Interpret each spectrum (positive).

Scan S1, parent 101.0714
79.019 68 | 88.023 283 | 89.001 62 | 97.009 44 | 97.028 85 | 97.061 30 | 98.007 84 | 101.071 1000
Ion formula probably C4H9N2O+. This scan alone may not settle the call. RT 7.9 min.

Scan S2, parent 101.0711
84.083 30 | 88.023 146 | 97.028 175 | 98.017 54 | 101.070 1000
Ion formula probably C4H9N2O+. RT 7.9 min.

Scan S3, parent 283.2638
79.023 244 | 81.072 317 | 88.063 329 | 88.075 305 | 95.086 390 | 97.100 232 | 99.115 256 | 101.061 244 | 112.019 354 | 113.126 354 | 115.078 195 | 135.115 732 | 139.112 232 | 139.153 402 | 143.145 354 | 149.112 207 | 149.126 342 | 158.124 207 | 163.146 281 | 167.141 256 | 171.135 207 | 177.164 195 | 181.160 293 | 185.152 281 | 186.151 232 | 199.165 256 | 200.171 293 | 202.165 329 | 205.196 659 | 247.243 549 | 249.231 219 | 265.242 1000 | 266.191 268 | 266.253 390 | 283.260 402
Ion formula probably C18H35O2+. Some main peaks are unassigned, so the spectrum may be mixed. RT 8.0 min.

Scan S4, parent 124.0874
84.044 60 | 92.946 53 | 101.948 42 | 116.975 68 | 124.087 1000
Ion formula probably C6H10N3+. RT 8.0 min.

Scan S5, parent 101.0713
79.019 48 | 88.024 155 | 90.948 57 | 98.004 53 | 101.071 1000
The ion is C4H9N2O+. This scan alone may not settle the call. RT 8.0 min.

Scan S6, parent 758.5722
125.000 71 "C2H6O4P+" | 146.985 34 | 184.073 1000 "C5H15NO4P+" | 185.072 53 | 755.542 167 | 756.543 72 | 758.569 341 "C42H81NO8P+ precursor"
A weak lead: PC 34:2, C42H80NO8P, [M+H]+. RT 8.0 min.

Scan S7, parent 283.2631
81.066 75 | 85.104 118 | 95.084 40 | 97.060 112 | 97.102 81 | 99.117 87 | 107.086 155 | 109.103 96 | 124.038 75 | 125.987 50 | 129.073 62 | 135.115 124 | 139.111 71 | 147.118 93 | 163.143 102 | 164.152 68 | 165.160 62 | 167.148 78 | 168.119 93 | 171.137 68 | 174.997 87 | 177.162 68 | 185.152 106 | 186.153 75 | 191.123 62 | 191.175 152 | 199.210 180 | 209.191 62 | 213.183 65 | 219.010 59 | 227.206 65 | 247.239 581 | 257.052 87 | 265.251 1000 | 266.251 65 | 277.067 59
The ion is C18H35O2+. RT 8.0 min.

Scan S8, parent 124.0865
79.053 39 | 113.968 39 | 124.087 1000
The ion is C6H10N3+. This scan alone may not settle the call. RT 8.0 min.

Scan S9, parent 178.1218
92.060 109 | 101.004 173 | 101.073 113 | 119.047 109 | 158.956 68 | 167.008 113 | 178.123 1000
Ion formula probably C11H16NO+. This scan alone may not settle the call. RT 8.1 min.

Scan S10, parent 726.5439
86.097 67 "C5H12N+" | 121.064 50 "C8H9O+" | 124.998 54 "C2H6O4P+" | 146.987 81 | 159.087 48 | 184.036 57 "C4H11NO5P+" | 184.074 1000 "C5H15NO4P+" | 184.102 67 | 266.281 54 | 269.229 44 | 288.159 47 "C17H22NO3+" | 337.270 100 | 361.270 98 | 363.291 114 | 364.258 78 "C18H39NO4P+" | 484.285 47 | 484.320 40 | 523.478 83 | 534.588 40 | 546.458 65 | 547.449 50 | 551.497 53 | 584.520 51 | 585.523 54 "C39H69O3+" | 586.526 67 | 587.542 121 "C39H71O3+" | 588.549 41 | 666.497 104 "C39H71O6P+•" | 668.504 83 "C38H71NO6P+ (loss of C3H6O)" | 686.889 41 | 719.007 40 | 723.483 44 | 724.404 41 | 724.460 54 | 724.518 92 | 726.554 252
Ion formula probably C41H77NO7P+. Likely class: Glycerophospholipids. RT 8.2 min.

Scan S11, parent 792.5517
91.055 56 | 105.062 53 | 117.070 44 "C9H9+" | 123.120 42 | 124.999 81 "C2H6O4P+" | 133.100 54 "C10H13+" | 159.117 54 "C12H15+" | 184.072 1000 "C5H15NO4P+" | 185.079 60 | 214.168 51 | 223.156 49 | 264.284 58 | 354.297 63 "C21H40NO3+" | 415.065 44 | 444.269 44 "C19H43NO8P+" | 511.304 49 | 543.010 49 | 603.887 44 | 606.413 53 "C31H61NO8P+" | 627.526 49 | 628.539 54 "C37H75NO4P+" | 649.494 74 "C39H70O5P+" | 649.524 84 | 651.532 645 "C43H71O4+" | 652.534 376 | 653.510 100 | 653.554 172 "C43H73O4+" | 654.556 98 | 655.791 49 | 671.255 68 | 704.733 51 | 747.495 49 "C43H72O8P+ (loss of C2H7N)" | 789.579 65 | 790.451 56 | 790.545 462 | 792.557 620 "C45H79NO8P+ precursor"
Ion formula probably C45H79NO8P+. Likely class: Glycerophospholipids. RT 8.2 min.

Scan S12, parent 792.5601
95.088 32 | 97.098 57 | 124.999 32 | 160.128 37 | 164.010 213 "C4H7NO4P+" | 184.073 1000 "C5H15NO4P+" | 185.082 72 "C9H13O4+" | 249.157 39 | 258.002 41 | 283.081 36 | 312.240 32 | 313.289 59 "C23H37+" | 367.324 32 | 369.352 40 "C27H45+" | 379.263 36 | 399.208 62 | 401.302 35 | 552.098 32 | 627.541 37 | 649.522 138 "C43H69O4+" | 650.483 32 | 650.526 81 "C39H73NO4P+" | 651.529 520 | 652.543 183 "C39H75NO4P+" | 653.549 284 "C43H73O4+" | 654.552 112 | 655.464 36 | 655.565 54 "C43H75O4+" | 747.494 50 "C43H72O8P+ (loss of C2H7N)" | 780.572 34 | 782.534 52 | 788.047 34 | 789.831 37 | 790.256 41 | 790.541 223 | 790.579 227
Ion formula probably C45H79NO8P+. Likely class: Glycerophospholipids. This scan alone may not settle the call. RT 8.2 min.

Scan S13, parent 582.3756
85.099 166 | 98.983 93 "H4O4P+" | 99.113 125 | 104.106 208 "C5H14NO+" | 106.054 201 | 125.095 93 "C8H13O+" | 142.065 111 "C10H8N+" | 155.013 201 | 184.074 201 | 185.081 80 "C9H13O4+" | 217.094 86 | 234.920 107 | 321.211 86 | 330.963 73 | 363.247 76 | 367.125 83 | 386.339 83 | 396.363 93 | 397.367 903 "C25H49O3+" | 398.377 453 | 410.349 183 | 438.752 73 | 441.308 93 | 451.284 86 | 477.325 204 | 478.354 149 "C28H48NO5+" | 489.277 90 | 546.360 76 | 562.341 121 | 564.373 121 | 565.372 73 | 579.384 83 | 579.432 97 | 580.434 616 | 580.583 86 | 582.377 1000 "C28H57NO9P+ precursor"
A weak lead: LPS 22:0, C28H56NO9P, [M+H]+. RT 8.2 min.

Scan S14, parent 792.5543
90.974 31 | 125.000 49 "C2H6O4P+" | 164.006 60 | 165.126 57 "C11H17O+" | 169.105 35 | 184.072 1000 "C5H15NO4P+" | 185.061 57 "C12H9O2+" | 201.130 32 | 204.087 58 "C8H14NO5+" | 258.836 38 | 260.137 46 | 341.324 48 | 354.274 30 | 383.265 35 | 387.288 32 | 430.719 32 | 432.209 31 | 527.742 39 | 539.497 36 | 627.533 44 "C41H71O4+" | 649.521 153 "C43H69O4+" | 650.531 79 | 650.898 41 | 651.164 30 | 651.537 352 "C43H71O4+" | 652.541 74 | 653.548 238 "C43H73O4+" | 654.560 54 | 747.172 31 | 747.511 39 | 778.542 35 | 790.543 258 | 792.546 196
Ion formula probably C45H79NO8P+. Likely class: Glycerophospholipids. RT 8.2 min.

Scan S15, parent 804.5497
125.000 34 | 146.978 39 | 184.073 1000 "C5H15NO4P+" | 185.076 44 | 745.490 39 | 804.546 147 "C46H79NO8P+ precursor"
Probably PC 38:7, C46H78NO8P, as [M+H]+. This scan alone may not settle the call. RT 8.2 min.

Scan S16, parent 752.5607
81.069 44 "C6H9+" | 85.104 42 | 86.098 53 | 95.085 47 "C7H11+" | 111.117 47 "C8H15+" | 125.001 118 | 137.130 50 | 146.981 325 | 156.093 45 | 157.133 55 | 184.074 1000 "C5H15NO4P+" | 185.072 44 | 307.312 45 | 359.259 132 "C23H35O3+" | 361.269 115 | 363.292 122 | 364.263 48 | 389.303 156 "C25H41O3+" | 390.306 69 | 415.758 50 | 475.200 44 | 512.317 51 | 549.498 132 "C32H70O4P+" | 551.332 64 | 571.464 117 | 572.466 67 "C36H62NO4+" | 609.519 115 | 610.543 84 | 611.546 106 | 612.547 93 "C37H75NO3P+" | 665.101 45 | 695.450 48 | 696.468 86 | 748.533 50 | 750.553 248 | 752.555 349 "C43H79NO7P+ precursor"
Ion formula probably C43H79NO7P+. Likely class: Glycerophospholipids. RT 8.2 min.

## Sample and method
Organism: Mus musculus
Mass spectrometer: maXis
Study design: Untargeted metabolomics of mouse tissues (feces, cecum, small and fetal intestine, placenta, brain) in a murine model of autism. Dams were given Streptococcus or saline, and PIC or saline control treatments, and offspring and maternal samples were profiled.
Study: CalTech murine model autism study
MassIVE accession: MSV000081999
